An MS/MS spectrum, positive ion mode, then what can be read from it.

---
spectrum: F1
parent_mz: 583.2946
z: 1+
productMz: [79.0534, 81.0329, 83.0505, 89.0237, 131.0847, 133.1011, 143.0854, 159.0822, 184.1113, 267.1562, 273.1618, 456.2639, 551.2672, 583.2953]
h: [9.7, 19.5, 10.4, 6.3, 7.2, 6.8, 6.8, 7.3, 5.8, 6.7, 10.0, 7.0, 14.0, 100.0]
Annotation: Neutral losses: CH4O to 551.2672. Eluted at 576 s.

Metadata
Sample origin: Mus musculus
Acquired on: 6545 Q-TOF LC/MS
Latitude and longitude as deposited: 40.00 N, 83.02 W
Health: ARDS model
Material: bronchoalveolar lavage fluid
Treatment: LPS-induced ARDS, no EV
Extract: chloroform-methanol-water (1:3:1)
Study: Metadata upload MSV000089900 -GNPS - Untargeted metabolomics of mice BALF (treatment of ARDS with engineered EVs) (POSITIVE mode)
